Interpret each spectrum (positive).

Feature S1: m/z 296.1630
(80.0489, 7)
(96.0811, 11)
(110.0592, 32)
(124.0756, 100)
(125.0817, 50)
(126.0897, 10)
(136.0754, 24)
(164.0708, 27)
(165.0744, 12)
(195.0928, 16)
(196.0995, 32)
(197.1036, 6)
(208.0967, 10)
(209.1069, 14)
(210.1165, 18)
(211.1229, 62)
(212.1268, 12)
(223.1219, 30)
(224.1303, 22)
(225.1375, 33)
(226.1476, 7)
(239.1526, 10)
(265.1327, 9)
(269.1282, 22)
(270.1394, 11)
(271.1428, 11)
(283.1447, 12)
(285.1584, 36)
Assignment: By mass alone: 136.0754 C8H10NO+, 125.0817 C5H9N4+, 124.0756 C7H10NO+, 96.0811 C6H10N+, 80.0489 C5H6N+. Possible markers: 136.0754 (tyrosine immonium). Elutes at 2.8 min.

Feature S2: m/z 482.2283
(152.0708, 8) (C8H10NO2+)
(166.0867, 7) (C9H12NO2+)
(182.0858, 7)
(183.0901, 7)
(193.0963, 7) (C10H13N2O2+)
(196.1025, 7)
(197.1060, 19) (C13H13N2+)
(198.1106, 8)
(209.1078, 10) (C14H13N2+)
(210.1132, 17)
(211.1218, 21) (C14H15N2+)
(225.1023, 13) (C14H13N2O+)
(226.1095, 15) (C14H14N2O+•)
(269.1281, 20) (C16H17N2O2+)
(270.1346, 15) (C16H18N2O2+•)
(271.1428, 32) (C16H19N2O2+)
(297.1214, 7) (C17H17N2O3+ loss of C9H15NO3)
(299.1372, 31) (C17H19N2O3+ loss of C9H13NO3)
(329.1505, 8)
(330.1559, 14) (C18H22N2O4+•)
(331.1620, 21)
(358.1526, 42) (C19H22N2O5+•)
(359.1601, 100) (C19H23N2O5+ loss of C7H9NO)
(360.1623, 14)
(381.3338, 18)
(382.3419, 10)
(479.3024, 9)
(482.2292, 49) (C26H32N3O6+ precursor)
Assignment: Likely formula C26H31N3O6 ([M+H]+, ion C26H32N3O6+). This scan alone may not settle the call. Elutes at 3.0 min.

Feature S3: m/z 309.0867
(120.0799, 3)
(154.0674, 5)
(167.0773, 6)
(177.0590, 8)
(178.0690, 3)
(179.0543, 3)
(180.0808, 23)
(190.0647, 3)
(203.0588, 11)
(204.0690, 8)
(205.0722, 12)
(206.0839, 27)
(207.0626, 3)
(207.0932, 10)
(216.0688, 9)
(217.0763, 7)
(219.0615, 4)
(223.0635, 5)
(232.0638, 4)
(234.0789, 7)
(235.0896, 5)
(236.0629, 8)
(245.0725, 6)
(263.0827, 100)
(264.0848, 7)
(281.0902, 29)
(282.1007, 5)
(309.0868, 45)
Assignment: Best ion formula, uncertain: C17H13N2O4+. This scan alone may not settle the call. Elutes at 2.9 min.

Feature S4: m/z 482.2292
(151.0845, 8)
(181.0830, 8)
(182.0839, 8)
(193.0980, 21)
(196.1000, 8)
(197.1048, 25) (C10H15NO3+•)
(210.1102, 13)
(211.1229, 15) (C14H15N2+)
(225.1049, 16)
(226.1090, 21) (C14H14N2O+•)
(239.1174, 9) (C15H15N2O+)
(269.1281, 25) (C16H17N2O2+)
(270.1341, 22) (C13H20NO5+)
(271.1419, 32) (C13H21NO5+•)
(299.1383, 31) (C17H19N2O3+ loss of C9H13NO3)
(330.1563, 14) (C18H22N2O4+•)
(331.1641, 21) (C18H23N2O4+ loss of C8H9NO2)
(357.1486, 10) (C24H21O3+ loss of C2H11N3O3)
(358.1524, 51) (C19H22N2O5+•)
(359.1602, 100) (C19H23N2O5+ loss of C7H9NO)
(360.1614, 16)
(380.3331, 9)
(381.3347, 39)
(382.3397, 8)
(399.3395, 12)
(479.3057, 19)
(480.3033, 9)
(482.2292, 54) (C26H32N3O6+ precursor)
Assignment: Best ion formula, uncertain: C26H32N3O6+. This scan alone may not settle the call. Elutes at 3.0 min.

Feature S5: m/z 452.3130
(83.0621, 3)
(105.0696, 3) (C8H9+)
(110.0715, 20) (C5H8N3+)
(111.0722, 2)
(115.0549, 2) (C9H7+)
(124.0752, 3) (C7H10NO+)
(133.0998, 2)
(155.0850, 2) (C12H11+)
(156.0782, 10)
(157.0780, 2)
(160.1144, 2)
(166.0764, 2) (C13H10+•)
(169.1028, 4)
(183.1187, 3)
(206.0843, 2) (C14H10N2+•)
(209.1454, 2)
(213.1540, 2)
(332.1154, 2)
(339.1664, 2)
(343.1692, 2)
(355.2567, 5) (C19H35N2O4+ loss of C5H7NO)
(373.2697, 3) (C19H37N2O5+ loss of C5H5N)
(404.3009, 3)
(406.2894, 3)
(407.3094, 2)
(408.3217, 3) (C23H42N3O3+ loss of CO2)
(450.3004, 3)
(452.3125, 100) (C24H42N3O5+ precursor)
Assignment: Likely formula C24H41N3O5 ([M+H]+, ion C24H42N3O5+). Likely class: Carboxylic acids and derivatives. This scan alone may not settle the call. Elutes at 3.0 min.
Structure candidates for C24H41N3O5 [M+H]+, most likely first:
- O=C(O)CCCCCCCCCCCCCCCCC(=O)NC(Cc1cnc[nH]1)C(=O)O (in silico), p=0.10
- O=C(CCCCCCCC1OC1CCCCCCCCO)NC(Cc1cnc[nH]1)C(=O)O (in silico), p=0.03
- other, p=0.87

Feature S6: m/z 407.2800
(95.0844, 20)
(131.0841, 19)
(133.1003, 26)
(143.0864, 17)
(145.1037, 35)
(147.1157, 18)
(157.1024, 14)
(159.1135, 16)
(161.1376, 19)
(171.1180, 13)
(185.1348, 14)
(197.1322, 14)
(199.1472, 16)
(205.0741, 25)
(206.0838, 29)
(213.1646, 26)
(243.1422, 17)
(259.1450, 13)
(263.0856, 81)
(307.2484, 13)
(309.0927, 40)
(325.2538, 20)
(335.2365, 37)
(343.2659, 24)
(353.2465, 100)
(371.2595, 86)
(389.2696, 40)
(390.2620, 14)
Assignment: Likely formula C24H38O5 ([M+H]+, ion C24H39O5+). Elutes at 3.0 min.

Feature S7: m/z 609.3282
(120.0799, 6) (C8H10N+)
(121.0870, 8)
(124.0751, 21) (C7H10NO+)
(134.0969, 3)
(136.0761, 3)
(138.0910, 4) (C8H12NO+)
(164.0697, 8) (C9H10NO2+)
(180.1012, 100) (C10H14NO2+)
(181.1046, 14)
(182.0810, 4) (C9H12NO3+)
(211.1206, 2)
(212.1273, 3)
(287.1430, 5) (C21H19O+)
(301.1464, 2)
(303.1707, 96) (C17H23N2O3+)
(304.1732, 16)
(305.1791, 4)
(317.1445, 3)
(357.1805, 6) (C20H25N2O4+)
(358.1840, 4)
(484.2451, 10)
(485.2499, 2)
(606.3403, 4)
(609.3262, 3) (C33H45N4O7+ precursor)
Assignment: Likely formula C33H44N4O7 ([M+H]+, ion C33H45N4O7+). Elutes at 3.0 min.
Structure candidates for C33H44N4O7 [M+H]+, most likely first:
- CCC1=C(C)C(Cc2[nH]c(Cc3[nH]c(CC4NC(=O)C(C)=C4CCO)c(C)c3CCC(=O)O)c(CCC(=O)O)c2C)NC1=O, p=0.30
- CC=C1C(=O)NC(Cc2[nH]c(Cc3[nH]c(=CC4NC(=O)C(C)C4CC)c(=CO)c3CCC(=O)O)c(CCC(=O)O)c2C)C1C, p=0.04
- CCC1C(=O)NC(Cc2[nH]c(Cc3[nH]c(C=C4NC(=O)C(C)C4CC)c(C)c3CCC(=O)O)c(CCC(=O)O)c2C)C1=CO, p=0.04
- other, p=0.62

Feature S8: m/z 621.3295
(210.1127, 8) (C11H16NO3+)
(211.1222, 7) (C14H15N2+)
(225.1033, 5)
(226.1090, 6)
(253.1344, 4)
(270.1318, 4)
(271.1430, 4)
(297.1239, 5) (C17H17N2O3+)
(299.1384, 21) (C17H19N2O3+)
(300.1423, 5)
(333.1842, 7) (C23H25O2+)
(343.1648, 8) (C19H23N2O4+)
(346.1916, 13) (C22H24N3O+)
(348.2047, 9) (C22H26N3O+)
(357.1459, 4)
(358.1526, 9) (C22H20N3O2+)
(359.1569, 5) (C14H23N4O7+)
(373.1770, 100) (C23H23N3O2+•)
(374.1802, 16)
(406.2108, 6) (C24H28N3O3+)
(407.2156, 4)
(464.2178, 10) (C26H30N3O5+ loss of C8H15NO2)
(465.2267, 7) (C28H33O6+ loss of C6H12N4O)
(466.2337, 6) (C26H32N3O5+ loss of C8H13NO2)
(496.2465, 10) (C32H34NO4+ loss of C2H11N3O3)
(497.2535, 19) (C29H37O7+ loss of C5H8N4)
(589.3038, 20)
(590.3090, 10)
Assignment: Best ion formula, uncertain: C34H45N4O7+. Elutes at 2.8 min.

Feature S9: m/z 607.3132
(152.0704, 4)
(180.1013, 6) (C10H14NO2+)
(197.1062, 6) (C13H13N2+)
(198.1143, 5)
(211.1237, 7)
(225.1013, 3)
(258.1356, 4)
(269.1292, 8)
(270.1352, 4)
(271.1438, 16) (C16H19N2O2+)
(299.1396, 14) (C17H19N2O3+)
(330.1572, 6)
(331.1663, 18) (C21H21N3O+•)
(332.1698, 4)
(333.1813, 4) (C18H25N2O4+)
(346.1909, 9) (C22H24N3O+)
(358.1528, 31) (C22H20N3O2+)
(359.1601, 100) (C19H23N2O5+)
(360.1644, 19)
(464.2200, 6) (C31H30NO3+ loss of C2H13N3O4)
(465.2225, 5)
(466.2297, 4)
(482.2298, 22) (C31H32NO4+ loss of C2H11N3O3)
(483.2370, 27) (C28H35O7+ loss of C5H8N4)
(484.2379, 7)
(589.3026, 12) (C33H41N4O6+ loss of H2O)
(590.3018, 5)
(607.3142, 12) (C33H43N4O7+ precursor)
Assignment: Best ion formula, uncertain: C33H43N4O7+. Elutes at 2.8 min.

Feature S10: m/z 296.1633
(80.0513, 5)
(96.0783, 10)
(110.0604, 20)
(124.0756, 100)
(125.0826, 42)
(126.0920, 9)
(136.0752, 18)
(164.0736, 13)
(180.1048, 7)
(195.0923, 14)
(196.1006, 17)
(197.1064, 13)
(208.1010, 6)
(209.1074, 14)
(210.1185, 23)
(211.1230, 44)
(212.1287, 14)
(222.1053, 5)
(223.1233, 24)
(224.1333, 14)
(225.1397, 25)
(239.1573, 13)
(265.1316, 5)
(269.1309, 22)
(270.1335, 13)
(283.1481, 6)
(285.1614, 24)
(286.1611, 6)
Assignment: By mass alone: 136.0752 C8H10NO+, 124.0756 C7H10NO+, 110.0604 C6H8NO+. Possible markers: 136.0752 (tyrosine immonium). Elutes at 2.9 min.

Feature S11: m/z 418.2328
(120.0820, 7)
(126.0918, 4)
(132.0768, 5) (C4H10N3O2+)
(143.0705, 5) (C7H11O3+)
(144.0813, 6) (C10H10N+)
(145.0847, 4)
(146.0937, 8)
(158.1002, 5)
(160.1129, 10)
(166.0848, 9)
(170.0959, 5) (C12H12N+)
(172.1130, 4)
(180.1022, 20) (C10H14NO2+)
(184.1074, 4)
(188.1101, 4)
(206.1174, 11) (C12H16NO2+)
(216.1023, 4) (C13H14NO2+)
(220.1337, 20) (C13H18NO2+ loss of C9H14N2O3)
(221.1361, 4)
(232.1323, 17) (C14H18NO2+ loss of C8H14N2O3)
(248.1284, 5) (C14H18NO3+ loss of C8H14N2O2)
(249.1577, 17)
(258.1082, 4)
(276.1235, 11) (C15H18NO4+ loss of C7H14N2O)
(293.1500, 100) (C15H21N2O4+ loss of C7H11NO)
(294.1482, 11) (C19H20NO2+ loss of C3H12N2O3)
(299.1378, 6) (C17H19N2O3+ loss of C5H13NO2)
(418.2368, 13) (C22H32N3O5+ precursor)
Assignment: Best ion formula, uncertain: C22H32N3O5+. This scan alone may not settle the call. Elutes at 2.7 min.

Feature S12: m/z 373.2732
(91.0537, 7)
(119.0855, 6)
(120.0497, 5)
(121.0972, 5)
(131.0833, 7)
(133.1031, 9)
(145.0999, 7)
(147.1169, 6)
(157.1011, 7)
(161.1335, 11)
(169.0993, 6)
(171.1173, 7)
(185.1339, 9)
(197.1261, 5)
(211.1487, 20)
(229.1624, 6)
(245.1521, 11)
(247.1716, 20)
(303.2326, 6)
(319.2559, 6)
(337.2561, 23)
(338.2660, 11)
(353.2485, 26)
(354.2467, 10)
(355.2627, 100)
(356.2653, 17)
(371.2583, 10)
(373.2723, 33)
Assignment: Composition C24H37O3+; not identified further. Elutes at 3.0 min.

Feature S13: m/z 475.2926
(84.0821, 24)
(86.0968, 21) (C5H12N+)
(114.0516, 21)
(116.0698, 26) (C5H10NO2+)
(120.0810, 65) (C8H10N+)
(125.0859, 22)
(128.0723, 21)
(130.0863, 24) (C6H12NO2+)
(142.0650, 22) (C10H8N+)
(165.0709, 22)
(166.0907, 24)
(168.0823, 19)
(176.0699, 19) (C10H10NO2+)
(180.1001, 42) (C8H12N4O+•)
(190.0878, 22)
(194.0769, 25) (C5H12N3O5+)
(195.1147, 24)
(198.0938, 23)
(210.1070, 21) (C6H16N3O5+)
(229.1543, 100) (C11H21N2O3+)
(244.0738, 26) (C15H8N4+•)
(257.1050, 20) (C15H15NO3+•)
(261.1107, 26) (C15H17O4+)
(313.2360, 22) (C18H33O4+ loss of C7H6N4O)
(343.1713, 22)
(346.2042, 22) (C23H26N2O+•)
(347.1783, 25)
(473.2659, 25)
Assignment: Best ion formula, uncertain: C25H39N4O5+. This scan alone may not settle the call. Elutes at 2.7 min.

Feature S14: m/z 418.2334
(114.0553, 10) (C5H8NO2+)
(124.0810, 5)
(132.0831, 5)
(134.0962, 7) (C9H12N+)
(142.0239, 6) (C4H4N3O3+)
(146.0927, 4) (C5H12N3O2+)
(147.0958, 6)
(157.0873, 4)
(159.1051, 5)
(166.0851, 4) (C9H12NO2+)
(174.1023, 5) (C10H12N3+)
(180.1025, 9)
(186.1287, 4)
(206.1173, 13) (C12H16NO2+)
(219.1235, 6)
(220.1337, 19) (C13H18NO2+ loss of C9H14N2O3)
(221.1414, 10)
(225.0994, 6)
(230.1178, 10) (C14H16NO2+ loss of C8H16N2O3)
(232.1311, 15)
(249.1608, 29)
(272.1259, 4)
(293.1488, 100) (C15H21N2O4+ loss of C7H11NO)
(294.1483, 21) (C19H20NO2+ loss of C3H12N2O3)
(299.1393, 6) (C17H19N2O3+ loss of C5H13NO2)
(416.1249, 5)
(416.3013, 57)
(418.2357, 9) (C22H32N3O5+ precursor)
Assignment: Best ion formula, uncertain: C22H32N3O5+. Elutes at 2.8 min.
Structure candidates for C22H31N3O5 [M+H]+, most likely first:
- O=C(NCC1OC(CC(=O)N2CCc3ccccc32)C(O)C1O)NC1CCCCC1, p=0.10
- other, p=0.90

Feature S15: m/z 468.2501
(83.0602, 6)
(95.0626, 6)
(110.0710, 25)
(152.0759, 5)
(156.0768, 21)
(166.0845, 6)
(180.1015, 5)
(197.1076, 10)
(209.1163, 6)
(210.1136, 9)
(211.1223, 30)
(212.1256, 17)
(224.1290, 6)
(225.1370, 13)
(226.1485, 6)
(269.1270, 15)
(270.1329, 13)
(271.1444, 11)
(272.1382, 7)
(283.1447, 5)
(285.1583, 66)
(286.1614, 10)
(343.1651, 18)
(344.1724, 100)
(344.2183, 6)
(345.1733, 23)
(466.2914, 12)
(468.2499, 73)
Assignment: By mass alone: 110.0710 C5H8N3+, 83.0602 C4H7N2+. Possible markers: 110.0710 (histidine immonium). Elutes at 2.8 min.

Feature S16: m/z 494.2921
(98.0936, 2)
(120.0808, 2)
(180.1013, 4) (C10H14NO2+)
(301.1517, 2)
(380.2930, 3)
(396.3252, 74) (C27H42NO+ loss of H2O4S)
(397.3310, 15)
(398.3287, 2)
(414.3359, 100) (C27H44NO2+ loss of SO3)
(415.3400, 27)
(416.3491, 5)
(492.1983, 3)
(494.2903, 51) (C27H44NO5S+ precursor)
Assignment: Likely formula C27H43NO5S ([M+H]+, ion C27H44NO5S+). Elutes at 2.9 min.

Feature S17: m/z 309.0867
(167.0717, 1)
(177.0563, 2)
(178.0673, 1)
(179.0685, 1)
(180.0795, 5) (C13H10N+ loss of C4H3NO4)
(190.0652, 2) (C14H8N+ loss of C3H5NO4)
(203.0596, 2)
(204.0671, 2)
(205.0748, 9) (C14H9N2+ loss of C3H4O4)
(206.0827, 17) (C14H10N2+•)
(207.0900, 5)
(216.0681, 2)
(217.0758, 3) (C15H9N2+ loss of C2H4O4)
(219.0544, 1)
(221.0700, 1)
(232.0623, 1)
(233.0697, 1)
(234.0780, 3)
(235.0853, 4) (C15H11N2O+ loss of C2H2O3)
(236.0615, 1)
(236.0871, 1)
(263.0813, 42) (C16H11N2O2+ loss of CH2O2)
(264.0847, 9)
(281.0920, 23) (C16H13N2O3+ loss of CO)
(282.0934, 4)
(291.0778, 4)
(292.0771, 1)
(309.0867, 100) (C17H13N2O4+ precursor)
Assignment: [M+H]+ of C17H12N2O4; best candidate, uncertain: Flazin, O=C(O)c1cc2c([nH]c3ccccc32)c(-c2ccc(CO)o2)n1. Elutes at 2.9 min.
Structure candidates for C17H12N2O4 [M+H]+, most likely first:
- Flazin, O=C(O)c1cc2c([nH]c3ccccc32)c(-c2ccc(CO)o2)n1, p=0.52
- O=C1c2ncccc2-c2[nH]c(=O)c3cc(CO)c(CO)cc3c21, p=0.03
- other, p=0.45

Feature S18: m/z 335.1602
(122.0656, 8)
(124.0390, 10) (C6H6NO2+)
(124.0764, 15) (C7H10NO+)
(170.0997, 9)
(184.1120, 13) (C13H14N+ loss of C4H9NO5)
(198.0972, 10)
(199.0871, 11) (C12H11N2O+ loss of C5H12O4)
(200.0993, 9)
(213.1007, 15)
(215.0805, 21) (C12H11N2O2+ loss of C5H12O3)
(227.0771, 9)
(228.0851, 10) (C10H14NO5+ loss of C7H9N)
(229.0969, 15) (C13H13N2O2+ loss of C4H10O3)
(229.1334, 27) (C14H17N2O+ loss of C3H6O4)
(230.1365, 9)
(241.0973, 8) (C14H13N2O2+ loss of C3H10O3)
(242.1031, 10)
(243.1121, 18) (C14H15N2O2+ loss of C3H8O3)
(255.1128, 20) (C15H15N2O2+ loss of C2H8O3)
(257.1265, 59)
(258.1347, 8)
(283.1071, 18) (C16H15N2O3+ loss of CH8O2)
(285.1212, 89)
(286.1234, 23)
(301.1209, 10)
(303.1319, 100) (C16H19N2O4+ loss of CH4O)
(304.1350, 36)
(335.1649, 11)
Assignment: Likely formula C17H22N2O5 ([M+H]+, ion C17H23N2O5+). Elutes at 2.8 min.

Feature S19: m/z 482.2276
(152.0670, 9) (C3H10N3O4+)
(166.0839, 8)
(194.0806, 7) (C10H12NO3+)
(197.1065, 22) (C13H13N2+)
(198.1099, 14)
(209.1066, 7) (C14H13N2+)
(210.1150, 13) (C14H14N2+•)
(211.1226, 23) (C14H15N2+)
(212.1258, 6)
(225.1033, 15)
(225.1362, 6)
(226.1122, 10)
(239.1161, 9)
(240.1257, 8)
(255.1114, 7) (C15H15N2O2+)
(269.1270, 16) (C16H17N2O2+)
(270.1333, 21) (C13H20NO5+)
(271.1427, 31) (C16H19N2O2+)
(272.1463, 6)
(285.1195, 7)
(299.1369, 34) (C17H19N2O3+ loss of C9H13NO3)
(329.1454, 11)
(330.1530, 13)
(331.1633, 19) (C18H23N2O4+ loss of C8H9NO2)
(358.1506, 61) (C19H22N2O5+•)
(359.1583, 100) (C19H23N2O5+ loss of C7H9NO)
(360.1670, 13) (C19H24N2O5+•)
(482.2287, 56) (C26H32N3O6+ precursor)
Assignment: Likely formula C26H31N3O6 ([M+H]+, ion C26H32N3O6+). This scan alone may not settle the call. Elutes at 3.0 min.

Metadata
Sample origin: Homo sapiens
Acquired on: maXis
Extract: methanol-water (1:1)
Method: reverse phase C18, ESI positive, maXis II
Material: feces
Clinical group: healthy
Dataset: twin study
